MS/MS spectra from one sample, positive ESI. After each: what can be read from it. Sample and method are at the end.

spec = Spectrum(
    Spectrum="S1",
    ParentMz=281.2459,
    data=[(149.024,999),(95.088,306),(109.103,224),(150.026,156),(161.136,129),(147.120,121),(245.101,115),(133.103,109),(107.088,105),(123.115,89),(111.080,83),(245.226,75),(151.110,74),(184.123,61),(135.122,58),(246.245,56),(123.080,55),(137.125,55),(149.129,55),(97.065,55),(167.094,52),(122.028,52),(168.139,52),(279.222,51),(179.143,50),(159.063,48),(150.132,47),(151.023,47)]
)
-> The ion is C18H33O2+. A better scan would help confirm this. Some main peaks are unassigned, so the spectrum may be mixed. tR 6.4 min.

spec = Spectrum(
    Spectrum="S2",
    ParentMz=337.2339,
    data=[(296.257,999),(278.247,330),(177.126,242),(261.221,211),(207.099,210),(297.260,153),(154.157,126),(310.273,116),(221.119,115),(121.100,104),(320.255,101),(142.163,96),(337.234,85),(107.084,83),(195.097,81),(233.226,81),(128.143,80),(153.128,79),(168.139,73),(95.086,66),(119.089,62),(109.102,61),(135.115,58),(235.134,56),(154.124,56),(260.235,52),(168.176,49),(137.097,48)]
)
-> Ion formula probably C18H34NaO4+. A better scan would help confirm this. Some main peaks are unassigned, so the spectrum may be mixed. tR 6.5 min.

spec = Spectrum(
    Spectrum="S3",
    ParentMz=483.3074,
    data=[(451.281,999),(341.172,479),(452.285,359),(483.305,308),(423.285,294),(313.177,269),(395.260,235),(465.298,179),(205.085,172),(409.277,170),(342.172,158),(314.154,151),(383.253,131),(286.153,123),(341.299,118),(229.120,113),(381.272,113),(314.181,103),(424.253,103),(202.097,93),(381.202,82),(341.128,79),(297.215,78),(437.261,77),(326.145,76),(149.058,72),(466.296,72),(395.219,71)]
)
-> Precursor loses H2O to 465.298, CH4O to 451.281. No formula scored well. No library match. tR 6.5 min.

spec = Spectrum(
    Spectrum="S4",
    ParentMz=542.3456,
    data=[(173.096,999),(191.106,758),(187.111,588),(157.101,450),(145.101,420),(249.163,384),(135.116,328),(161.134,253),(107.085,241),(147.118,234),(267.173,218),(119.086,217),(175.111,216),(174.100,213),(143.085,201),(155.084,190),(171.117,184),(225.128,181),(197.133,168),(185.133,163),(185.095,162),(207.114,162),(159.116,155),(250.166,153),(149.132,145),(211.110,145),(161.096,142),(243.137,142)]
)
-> Ion formula probably C32H48NO6+. A better scan would help confirm this. tR 6.6 min.
Peaks:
  249.163 = C19H21+
  225.128 = C16H17O+
  197.133 = C15H17+
  187.111 = C13H15O+
  185.133 = C14H17+
  173.096 = C12H13O+
  171.117 = C13H15+
  161.134 = C12H17+
  161.096 = C11H13O+
  159.116 = C12H15+
  157.101 = C12H13+
  149.132 = C11H17+
  147.118 = C11H15+
  145.101 = C11H13+
  135.116 = C10H15+
  119.086 = C9H11+
  107.085 = C8H11+

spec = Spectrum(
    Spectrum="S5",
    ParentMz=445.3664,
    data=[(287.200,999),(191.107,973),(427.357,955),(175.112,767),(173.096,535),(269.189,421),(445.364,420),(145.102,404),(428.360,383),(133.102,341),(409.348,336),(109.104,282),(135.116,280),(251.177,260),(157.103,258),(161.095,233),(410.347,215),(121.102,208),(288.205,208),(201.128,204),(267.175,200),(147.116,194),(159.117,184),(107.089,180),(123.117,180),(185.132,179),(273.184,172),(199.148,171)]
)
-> Likely formula C29H48O3 ([M+H]+, ion C29H49O3+). Class: Steroids and steroid derivatives. tR 6.6 min.
Peaks:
  445.364 = precursor
  427.357 = C29H47O2+ (loss of H2O)
  409.348 = C29H45O+ (loss of 2 H2O)
  287.200 = C19H27O2+
  273.184 = C18H25O2+
  201.128 = C14H17O+
  199.148 = C15H19+
  191.107 = C12H15O2+
  185.132 = C14H17+
  175.112 = C12H15O+
  173.096 = C12H13O+
  159.117 = C12H15+
  145.102 = C11H13+
  135.116 = C10H15+
  133.102 = C10H13+
  123.117 = C9H15+
  121.102 = C9H13+

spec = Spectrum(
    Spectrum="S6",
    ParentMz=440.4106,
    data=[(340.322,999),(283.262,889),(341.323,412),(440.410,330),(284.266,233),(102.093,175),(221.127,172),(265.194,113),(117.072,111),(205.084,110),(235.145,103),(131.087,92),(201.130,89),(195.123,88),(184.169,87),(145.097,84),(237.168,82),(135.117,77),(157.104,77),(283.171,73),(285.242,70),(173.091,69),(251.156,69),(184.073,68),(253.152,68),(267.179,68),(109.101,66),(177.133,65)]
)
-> Likely formula C27H53NO3 ([M+H]+, ion C27H54NO3+). A better scan would help confirm this. tR 6.7 min.
Chance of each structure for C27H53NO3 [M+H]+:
  CCCCCCCCCCCCCCCC(=O)OCCN1C(C)(C)CC(O)CC1(C)C (in silico) 0.16
  other 0.84
Peaks:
  440.410 = precursor
  340.322 = C21H42NO2+
  285.242 = C17H33O3+
  283.262 = C18H35O2+
  135.117 = C10H15+
  109.101 = C8H13+
  102.093 = C5H12NO+

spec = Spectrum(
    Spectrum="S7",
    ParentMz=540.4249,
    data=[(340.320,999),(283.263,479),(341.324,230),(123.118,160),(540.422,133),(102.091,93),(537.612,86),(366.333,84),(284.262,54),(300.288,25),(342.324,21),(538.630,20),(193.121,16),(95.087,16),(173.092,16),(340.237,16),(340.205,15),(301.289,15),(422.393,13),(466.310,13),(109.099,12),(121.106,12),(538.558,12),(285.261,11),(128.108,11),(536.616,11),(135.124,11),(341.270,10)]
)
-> Likely formula C31H57NO6 ([M+H]+, ion C31H58NO6+). Class: Fatty Acyls. tR 6.8 min.
Chance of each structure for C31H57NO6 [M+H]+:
  CCCCCCCCCCCCCCCC(=O)OCCN1C(C)(C)CC(OC(=O)CCC(=O)O)CC1(C)C (in silico) 0.23
  other 0.77
Peaks:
  540.422 = precursor
  340.320 = C21H42NO2+
  283.263 = C18H35O2+
  123.118 = C9H15+
  102.091 = C5H12NO+

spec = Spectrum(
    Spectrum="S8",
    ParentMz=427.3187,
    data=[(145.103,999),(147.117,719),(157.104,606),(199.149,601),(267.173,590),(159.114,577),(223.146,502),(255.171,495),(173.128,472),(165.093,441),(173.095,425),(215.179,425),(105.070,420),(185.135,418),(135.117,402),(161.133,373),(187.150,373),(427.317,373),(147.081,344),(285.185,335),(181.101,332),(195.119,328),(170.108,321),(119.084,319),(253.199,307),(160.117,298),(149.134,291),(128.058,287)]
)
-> Ion formula probably C28H43O3+. A better scan would help confirm this. tR 6.8 min.

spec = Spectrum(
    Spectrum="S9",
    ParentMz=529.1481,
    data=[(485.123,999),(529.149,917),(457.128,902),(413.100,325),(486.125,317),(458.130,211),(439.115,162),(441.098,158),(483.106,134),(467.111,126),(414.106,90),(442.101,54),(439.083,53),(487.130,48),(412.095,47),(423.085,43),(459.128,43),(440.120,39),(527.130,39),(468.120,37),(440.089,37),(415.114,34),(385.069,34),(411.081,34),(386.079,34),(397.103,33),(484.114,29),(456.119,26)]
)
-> Likely formula C30H24O9 ([M+H]+, ion C30H25O9+). A better scan would help confirm this. tR 6.9 min.
Chance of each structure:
  Chrysoaphin-sl-1, CC1OC(C)C2OC3=CC(=O)c4c(O)c5c6c7c8c9c(c(O)c1c2c9c3c47)C(=O)CC8(O)OC6C(C)OC5C as [M+H]+ 0.21
  xanthoaphin, CC1OC(C)C2OC3(O)CC(=O)c4c(O)c5c6c7c8c9c(c(O)c1c2c9c3c47)C(=O)CC8(O)OC6C(C)OC5C as [M+H-H2O]+ 0.10
  other 0.69
Peaks:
  529.149 = precursor
  485.123 = C28H21O8+ (loss of C2H4O)
  483.106 = C28H19O8+ (loss of C2H6O)
  467.111 = C28H19O7+ (loss of C2H6O2)
  457.128 = C27H21O7+ (loss of C3H4O2)
  441.098 = C26H17O7+ (loss of C4H8O2)
  439.083 = C26H15O7+ (loss of C4H10O2)
  413.100 = C25H17O6+

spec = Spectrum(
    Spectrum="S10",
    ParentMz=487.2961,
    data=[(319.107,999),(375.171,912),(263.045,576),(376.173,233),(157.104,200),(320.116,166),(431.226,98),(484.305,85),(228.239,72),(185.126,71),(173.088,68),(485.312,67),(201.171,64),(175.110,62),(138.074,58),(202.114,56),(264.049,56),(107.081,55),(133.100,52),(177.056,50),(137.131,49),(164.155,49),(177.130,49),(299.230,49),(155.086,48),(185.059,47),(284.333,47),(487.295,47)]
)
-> The ion is C29H44O4P+. A better scan would help confirm this. tR 6.9 min.

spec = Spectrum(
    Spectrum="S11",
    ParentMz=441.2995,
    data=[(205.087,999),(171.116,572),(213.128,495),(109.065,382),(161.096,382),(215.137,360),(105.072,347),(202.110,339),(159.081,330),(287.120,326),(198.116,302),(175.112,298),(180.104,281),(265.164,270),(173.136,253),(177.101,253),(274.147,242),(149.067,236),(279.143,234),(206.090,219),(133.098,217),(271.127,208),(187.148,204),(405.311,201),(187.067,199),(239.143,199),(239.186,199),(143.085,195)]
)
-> Ion formula probably C28H41O4+. Some main peaks are unassigned, so the spectrum may be mixed. tR 6.9 min.

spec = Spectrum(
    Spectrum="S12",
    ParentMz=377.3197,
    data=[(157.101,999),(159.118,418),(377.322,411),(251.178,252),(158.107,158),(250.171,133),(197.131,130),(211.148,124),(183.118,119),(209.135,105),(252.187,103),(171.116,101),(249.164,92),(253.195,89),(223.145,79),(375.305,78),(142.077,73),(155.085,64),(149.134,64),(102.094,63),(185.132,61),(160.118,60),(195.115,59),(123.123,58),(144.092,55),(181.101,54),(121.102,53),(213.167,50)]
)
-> Ion formula probably C28H41+. tR 6.9 min.
Peaks:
  377.322 = precursor
  253.195 = C19H25+
  252.187 = C19H24+•
  251.178 = C19H23+
  250.171 = C19H22+•
  249.164 = C19H21+
  211.148 = C16H19+
  181.101 = C14H13+
  159.118 = C12H15+
  157.101 = C12H13+
  155.085 = C12H11+
  121.102 = C9H13+

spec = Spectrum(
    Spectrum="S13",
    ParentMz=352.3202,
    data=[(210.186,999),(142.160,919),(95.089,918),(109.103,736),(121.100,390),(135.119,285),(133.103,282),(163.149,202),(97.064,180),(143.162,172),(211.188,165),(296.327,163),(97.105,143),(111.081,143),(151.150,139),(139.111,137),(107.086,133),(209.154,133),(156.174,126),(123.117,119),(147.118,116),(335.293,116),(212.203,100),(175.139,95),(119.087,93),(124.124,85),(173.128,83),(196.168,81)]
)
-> Ion formula probably C22H42NO2+. A better scan would help confirm this. tR 7.0 min.

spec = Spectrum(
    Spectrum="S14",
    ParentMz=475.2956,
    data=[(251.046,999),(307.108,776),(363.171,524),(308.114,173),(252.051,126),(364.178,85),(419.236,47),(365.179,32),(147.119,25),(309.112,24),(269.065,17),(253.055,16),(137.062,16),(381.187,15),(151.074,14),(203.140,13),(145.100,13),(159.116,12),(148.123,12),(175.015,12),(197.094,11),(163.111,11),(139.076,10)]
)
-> Likely formula C28H43O4P ([M+H]+, ion C28H44O4P+). tR 7.1 min.
Chance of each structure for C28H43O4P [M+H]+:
  bis(2,4-ditert-butylphenyl) hydrogen phosphate, CC(C)(C)c1ccc(OP(=O)(O)Oc2ccc(C(C)(C)C)cc2C(C)(C)C)c(C(C)(C)C)c1 0.30
  bis(2,6-ditert-butylphenyl) hydrogen phosphate, CC(C)(C)c1cccc(C(C)(C)C)c1OP(=O)(O)Oc1c(C(C)(C)C)cccc1C(C)(C)C 0.07
  CC(C)(C)CC(C)(C)c1ccc(OP(=O)(O)Oc2ccc(C(C)(C)CC(C)(C)C)cc2)cc1 0.04
  bis(3,5-ditert-butylphenyl) hydrogen phosphate, CC(C)(C)c1cc(OP(=O)(O)Oc2cc(C(C)(C)C)cc(C(C)(C)C)c2)cc(C(C)(C)C)c1 0.03
  other 0.56
Peaks:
  419.236 = C24H36O4P+ (loss of C4H8)
  363.171 = C20H28O4P+
  307.108 = C16H20O4P+
  251.046 = C12H12O4P+

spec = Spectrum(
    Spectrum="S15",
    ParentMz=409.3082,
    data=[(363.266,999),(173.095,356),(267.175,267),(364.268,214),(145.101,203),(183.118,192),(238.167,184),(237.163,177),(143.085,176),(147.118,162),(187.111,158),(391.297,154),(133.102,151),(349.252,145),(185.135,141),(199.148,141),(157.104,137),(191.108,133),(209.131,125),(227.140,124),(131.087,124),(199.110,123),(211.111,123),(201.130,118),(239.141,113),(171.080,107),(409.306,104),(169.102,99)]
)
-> Ion formula probably C28H41O2+. tR 7.1 min.

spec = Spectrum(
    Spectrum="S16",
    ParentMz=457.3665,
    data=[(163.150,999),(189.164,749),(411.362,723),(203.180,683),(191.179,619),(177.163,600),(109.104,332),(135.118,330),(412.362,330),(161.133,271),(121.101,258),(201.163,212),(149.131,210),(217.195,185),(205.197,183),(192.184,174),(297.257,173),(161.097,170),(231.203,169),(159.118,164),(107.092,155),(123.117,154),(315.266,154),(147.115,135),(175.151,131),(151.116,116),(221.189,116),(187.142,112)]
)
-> Likely formula C30H48O3 ([M+H]+, ion C30H49O3+). tR 7.2 min.
Chance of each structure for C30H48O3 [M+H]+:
  Oleanolic acid, CC1(C)CCC2(C(=O)O)CCC3(C)C(=CCC4C5(C)CCC(O)C(C)(C)C5CCC43C)C2C1 0.30
  Ursolic acid, CC1CCC2(C(=O)O)CCC3(C)C(=CCC4C5(C)CCC(O)C(C)(C)C5CCC43C)C2C1C 0.15
  CC(C)=C1CCC2(C(=O)O)CCC3(C)C(CCC4C5(C)CCC(O)C(C)(C)C5CCC43C)C12 0.08
  28-oxoallobetulin, CC1(C)CCC23CCC4(C)C(CCC5C6(C)CCC(O)C(C)(C)C6CCC54C)C2C1OC3=O 0.04
  Maprounic acid, CC1(C)CCC2(C(=O)O)CC=C3C(C)(CCC4C3(C)CCC3C(C)(C)C(O)CCC43C)C2C1 0.03
  other 0.40
Peaks:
  411.362 = C29H47O+ (loss of CH2O2)
  297.257 = C22H33+
  217.195 = C16H25+
  203.180 = C15H23+
  191.179 = C14H23+
  189.164 = C14H21+
  177.163 = C13H21+
  161.133 = C12H17+
  161.097 = C11H13O+
  159.118 = C12H15+
  135.118 = C10H15+
  123.117 = C9H15+
  121.101 = C9H13+

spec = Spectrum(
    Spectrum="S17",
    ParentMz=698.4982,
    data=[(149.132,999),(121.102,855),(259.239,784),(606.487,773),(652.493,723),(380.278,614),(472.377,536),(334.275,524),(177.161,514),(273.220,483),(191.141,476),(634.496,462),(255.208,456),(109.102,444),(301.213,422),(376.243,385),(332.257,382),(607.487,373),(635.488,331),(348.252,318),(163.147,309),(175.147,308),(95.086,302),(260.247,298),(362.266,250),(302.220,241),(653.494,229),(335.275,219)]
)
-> Ion formula probably C42H68NO7+. tR 7.3 min.

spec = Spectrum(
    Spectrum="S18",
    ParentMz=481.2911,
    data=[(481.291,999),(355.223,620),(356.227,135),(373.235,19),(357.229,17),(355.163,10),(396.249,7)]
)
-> Likely formula C28H42O5 ([M+Na]+, ion C28H42NaO5+). Class: Prenol lipids. tR 7.3 min.
Chance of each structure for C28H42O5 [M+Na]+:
  Chaxine B, CC(C)C(C)C=CC(C)C1CCC2C(=CC(=O)OC3(C)CCC(O)CC3=O)C(=O)CCC21C 0.30
  CC(C)C(C)C=CC(C)C1CCC2C(=CC(=O)OC3CCC(C)(O)C(=O)C3)C(=O)CCC21C 0.05
  other 0.65
Peaks:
  481.291 = precursor
  355.223 = C21H32NaO3+

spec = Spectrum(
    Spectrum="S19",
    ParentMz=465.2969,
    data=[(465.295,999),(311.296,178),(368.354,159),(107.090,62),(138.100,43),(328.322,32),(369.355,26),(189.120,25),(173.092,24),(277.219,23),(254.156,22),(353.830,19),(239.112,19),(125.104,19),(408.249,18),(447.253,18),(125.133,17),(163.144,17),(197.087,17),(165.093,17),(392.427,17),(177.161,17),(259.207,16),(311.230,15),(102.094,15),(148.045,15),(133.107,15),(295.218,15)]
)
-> Fragments with one fitting formula: 173.092 C7H13N2O3+, 163.144 C7H19N2O2+, 125.133 C9H17+. No formula scored well. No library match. tR 7.3 min.

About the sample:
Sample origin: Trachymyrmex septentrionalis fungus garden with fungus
MS platform: maXis
This injection: material: fungus garden; strain: JKS1884; method: C18 reverse phase, ESI positive, maXis Q-TOF; extract: dichloromethane-methanol 2:1
Project: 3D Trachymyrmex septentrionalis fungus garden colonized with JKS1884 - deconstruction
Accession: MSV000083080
